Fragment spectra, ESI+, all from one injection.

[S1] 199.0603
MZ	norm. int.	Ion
88.9685	0.06
95.0492	0.20	C6H7O+ (C3H4O4 lost)
100.0757	0.06
123.0442	0.17	C7H7O2+ (C2H4O3 lost)
125.0026	0.08
125.9625	0.04
128.9507	0.27
135.9454	0.10
140.0468	1.00	C7H8O3+•
140.0723	0.09
141.0502	0.10
146.9614	0.22
153.9563	0.07
155.0703	0.22	C8H11O3+ (CO2 lost)
155.9746	0.04
158.0030	0.04
158.9613	0.09
168.0542	0.05
176.9835	0.07
181.0494	0.06	C9H9O4+ (H2O lost)
Assignment: Tentatively Syringic acid, COc1cc(C(=O)O)cc(OC)c1O or a related isomer (C9H10O5, [M+H]+). Retention time: 1.4 min.
Possible structures for C9H10O5 [M+H]+ (probability): Syringic acid, COc1cc(C(=O)O)cc(OC)c1O (0.42) | 3-Hydroxy-4,5-dimethoxybenzoic acid, COc1cc(C(=O)O)cc(O)c1OC (0.18) | none of these (0.40)

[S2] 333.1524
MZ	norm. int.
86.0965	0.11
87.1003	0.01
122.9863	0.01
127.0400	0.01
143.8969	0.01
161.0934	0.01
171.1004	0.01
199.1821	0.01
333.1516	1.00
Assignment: Mass differences fit C6H10O5 to 171.1004. By mass alone: 86.0965 C5H12N+. Retention time: 1.4 min.

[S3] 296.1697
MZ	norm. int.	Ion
84.9607	0.06
85.0285	0.20	C4H5O2+
86.0965	0.31
95.0865	0.05	C7H11+
97.0294	0.05	C5H5O2+ (C7H21NO5 lost)
97.1020	0.04	C7H13+ (C5H13NO7 lost)
99.0805	0.73	C6H11O+ (C6H15NO6 lost)
100.0849	0.06
117.0910	1.00	C6H13O2+ (C6H13NO5 lost)
118.0957	0.08
127.0404	0.04
136.0392	0.22
145.0515	0.06
176.9406	0.05
178.0528	0.05
182.0840	0.05
204.9359	0.06
232.9281	0.32
250.9388	0.17
256.9122	0.04
Assignment: Ion formula probably C12H26NO7+. Retention time: 1.4 min.

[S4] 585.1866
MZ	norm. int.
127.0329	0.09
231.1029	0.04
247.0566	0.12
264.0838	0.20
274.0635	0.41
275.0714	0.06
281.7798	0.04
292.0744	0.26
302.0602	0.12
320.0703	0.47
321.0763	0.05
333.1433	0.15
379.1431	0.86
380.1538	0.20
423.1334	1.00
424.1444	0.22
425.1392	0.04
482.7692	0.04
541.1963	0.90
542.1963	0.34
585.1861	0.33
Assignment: Mass differences fit CO2 to 541.1963, C6H10O5 to 423.1334. Retention time: 1.4 min.

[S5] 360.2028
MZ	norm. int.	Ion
85.0285	0.32	C4H5O2+
86.0965	0.11	C5H12N+
95.0501	0.06	C6H7O+
97.0294	0.10	C5H5O2+
102.0913	0.50	C5H12NO+
123.0439	0.13	C7H7O2+
123.1168	0.10	C9H15+
127.0391	0.15	C6H7O3+
140.0468	0.47	C7H8O3+•
145.0497	0.17	C6H9O4+
155.0703	0.51	C8H11O3+
165.0181	0.11	C8H5O4+ (C9H25NO3 lost)
181.0519	0.07
183.0288	1.00	C8H7O5+ (C9H23NO2 lost)
198.0536	0.04
199.0602	0.53	C9H11O5+ (C8H19NO2 lost)
360.2022	0.26	precursor
Assignment: Ion formula probably C17H30NO7+. A better scan would help confirm this. Retention time: 1.4 min.

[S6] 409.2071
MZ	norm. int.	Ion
118.3512	0.03
128.7334	0.03
140.0708	0.04	C7H10NO2+
296.1256	0.16
409.2054	1.00	precursor
Assignment: Ion formula probably C17H30N4NaO6+. A better scan would help confirm this. Retention time: 1.4 min.

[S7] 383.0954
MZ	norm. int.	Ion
185.0421	1.00	C6H10NaO5+ (C9H10O5 lost)
186.0462	0.08
219.0203	0.05
221.0422	0.53	C9H10NaO5+ (C6H10O5 lost)
222.0494	0.05
237.0317	0.06
323.0870	0.21
339.0385	0.11
357.0525	0.04
383.0945	0.92	precursor
Assignment: Ion C15H20NaO10+, likely [M+Na]+ of C15H20O10; structure open. Retention time: 1.4 min.
Possible structures for C15H20O10 [M+Na]+ (probability): Benzoic acid + 1O, 2MeO, O-Hex, COc1cc(C(=O)OC2OC(CO)C(O)C(O)C2O)cc(OC)c1O (0.07) | Glucosyringic acid, COc1cc(C(=O)O)cc(OC)c1OC1OC(CO)C(O)C(O)C1O (0.05) | none of these (0.88)

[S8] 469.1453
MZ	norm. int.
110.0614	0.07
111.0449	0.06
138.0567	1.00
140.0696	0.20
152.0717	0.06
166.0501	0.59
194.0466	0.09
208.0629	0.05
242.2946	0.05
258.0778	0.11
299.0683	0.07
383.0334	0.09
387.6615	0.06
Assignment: Likely metal adduct ion. Retention time: 1.4 min.

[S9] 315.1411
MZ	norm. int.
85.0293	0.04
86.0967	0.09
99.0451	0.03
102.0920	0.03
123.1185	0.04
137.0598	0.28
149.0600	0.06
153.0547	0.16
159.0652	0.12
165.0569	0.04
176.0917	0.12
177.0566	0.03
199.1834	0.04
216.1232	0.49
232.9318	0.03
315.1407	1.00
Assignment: By mass alone: 102.0920 C5H12NO+, 86.0967 C5H12N+. Retention time: 1.4 min.

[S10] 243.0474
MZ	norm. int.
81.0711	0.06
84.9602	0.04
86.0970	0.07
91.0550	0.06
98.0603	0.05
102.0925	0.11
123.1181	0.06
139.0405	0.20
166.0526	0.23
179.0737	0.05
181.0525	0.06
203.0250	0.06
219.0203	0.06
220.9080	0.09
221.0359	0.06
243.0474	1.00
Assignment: Not annotated. Retention time: 1.4 min.

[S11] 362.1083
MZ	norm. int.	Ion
85.0285	0.33	C4H5O2+
86.0973	0.05
88.0401	0.05
97.0295	0.07
127.0392	0.10	C6H7O3+
145.0497	0.13	C6H9O4+
149.0252	0.09
155.0719	0.05
165.0182	0.14	C8H5O4+ (C6H15NO6 lost)
165.0569	0.06
180.0689	0.11
183.0289	1.00	C8H7O5+ (C6H13NO5 lost)
184.0319	0.11
199.0622	0.04
219.0206	0.07
237.0321	0.07
317.0955	0.05
335.1064	0.08
Assignment: Ion C14H20NO10+, likely [M+NH4]+ of C14H16O10; structure open. Retention time: 1.4 min.
Possible structures for C14H16O10 [M+NH4]+ (probability): O=C(O)c1cc(OC2OC(CO)C(O)C(O)C2O)cc(C(=O)O)c1 (0.30) | none of these (0.70)

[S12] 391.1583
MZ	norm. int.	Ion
149.0234	0.86	C8H5O3+
150.0269	0.08
167.0341	0.09	C8H7O4+
229.0839	0.05
229.1047	1.00	C9H18NaO5+ (C6H10O5 lost)
230.1082	0.12
391.1568	0.16	precursor
Assignment: Ion formula probably C15H28NaO10+. Retention time: 1.4 min.

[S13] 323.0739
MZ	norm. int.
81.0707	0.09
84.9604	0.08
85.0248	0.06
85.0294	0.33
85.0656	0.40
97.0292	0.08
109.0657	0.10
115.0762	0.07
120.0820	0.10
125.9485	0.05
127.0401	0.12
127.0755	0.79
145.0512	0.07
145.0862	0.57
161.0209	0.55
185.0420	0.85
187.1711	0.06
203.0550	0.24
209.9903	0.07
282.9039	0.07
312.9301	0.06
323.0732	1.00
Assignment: Mass differences fit C6H10O5 to 161.0209. By mass alone: 145.0862 C7H13O3+, 145.0512 C7H5N4+, 127.0755 C7H11O2+. Retention time: 1.4 min.

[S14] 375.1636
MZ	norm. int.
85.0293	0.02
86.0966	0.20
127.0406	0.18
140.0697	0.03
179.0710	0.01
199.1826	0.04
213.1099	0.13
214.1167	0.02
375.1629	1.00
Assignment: Mass differences fit C6H10O5 to 213.1099. By mass alone: 86.0966 C5H12N+. Retention time: 1.4 min.

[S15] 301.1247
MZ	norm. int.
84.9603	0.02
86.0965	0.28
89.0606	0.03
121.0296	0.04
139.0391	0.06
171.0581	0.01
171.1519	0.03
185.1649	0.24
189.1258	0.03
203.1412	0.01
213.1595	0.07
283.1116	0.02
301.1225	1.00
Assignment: By mass alone: 86.0965 C5H12N+. Retention time: 1.5 min.

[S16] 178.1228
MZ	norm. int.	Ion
91.0542	0.16	C7H7+ (C4H9NO lost)
119.0492	0.51	C8H7O+ (C3H9N lost)
120.0526	0.06
120.0808	0.78	C8H10N+ (C3H6O lost)
121.0647	0.05	C8H9O+ (C3H7N lost)
122.0602	0.03	C7H8NO+ (C4H8 lost)
150.0550	0.32
178.1224	1.00	precursor
Assignment: Ion C11H16NO+, likely [M+H]+ of C11H15NO; structure open. Retention time: 1.5 min.
Possible structures for C11H15NO [M+H]+ (probability): 4-anilinopentan-2-one, CC(=O)CC(C)Nc1ccccc1 (0.16) | none of these (0.84)

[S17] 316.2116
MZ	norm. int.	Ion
81.0708	0.05	C6H9+
85.0294	0.07	C4H5O2+
85.0657	0.06	C5H9O+
86.0965	0.16	C5H12N+
99.0446	0.04	C5H7O2+
102.0924	0.05
115.0403	0.05
116.0719	0.05
121.0294	0.05	C7H5O2+ (C9H25NO3 lost)
123.1180	0.07
125.0611	0.06
137.0598	0.80	C8H9O2+ (C8H21NO3 lost)
138.0649	0.09
139.0388	0.14	C7H7O3+ (C9H23NO2 lost)
149.0598	0.29	C9H9O2+ (C7H21NO3 lost)
153.0544	0.16	C8H9O3+ (C8H21NO2 lost)
155.0706	0.07	C8H11O3+ (C8H19NO2 lost)
159.0652	0.20	C7H11O4+ (C9H19NO lost)
165.0570	0.09
176.0917	0.19	C7H14NO4+ (C9H16O lost)
177.0545	0.13
185.0441	0.05
216.1232	0.88	C10H18NO4+ (C6H12O lost)
217.1261	0.11
272.0722	0.07
316.2108	1.00	precursor
Assignment: Ion formula probably C16H30NO5+. A better scan would help confirm this. Retention time: 1.5 min.

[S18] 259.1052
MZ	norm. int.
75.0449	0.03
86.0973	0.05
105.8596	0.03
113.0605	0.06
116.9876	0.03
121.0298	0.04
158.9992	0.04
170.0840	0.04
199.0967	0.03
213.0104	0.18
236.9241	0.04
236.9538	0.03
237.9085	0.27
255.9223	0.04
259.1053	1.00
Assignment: Composition C12H16N2NaO3+; not identified further. This ion alone may not settle the call. Retention time: 1.5 min.

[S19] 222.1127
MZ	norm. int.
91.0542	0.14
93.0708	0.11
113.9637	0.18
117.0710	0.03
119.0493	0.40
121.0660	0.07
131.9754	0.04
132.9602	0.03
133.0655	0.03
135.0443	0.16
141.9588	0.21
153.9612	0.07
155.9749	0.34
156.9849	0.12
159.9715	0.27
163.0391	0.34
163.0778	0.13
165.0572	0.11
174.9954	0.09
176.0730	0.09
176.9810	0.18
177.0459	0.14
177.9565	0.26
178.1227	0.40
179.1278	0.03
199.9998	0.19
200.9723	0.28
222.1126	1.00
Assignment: Composition C12H16NO3+; not identified further. Retention time: 1.5 min.

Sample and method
Organism or sample type: Zea mays
Acquired on: Q-Exactive
Preparation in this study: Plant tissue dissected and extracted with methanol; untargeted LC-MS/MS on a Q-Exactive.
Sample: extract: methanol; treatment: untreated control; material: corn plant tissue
Title: Corn-Bacillus Interaction V
Keywords: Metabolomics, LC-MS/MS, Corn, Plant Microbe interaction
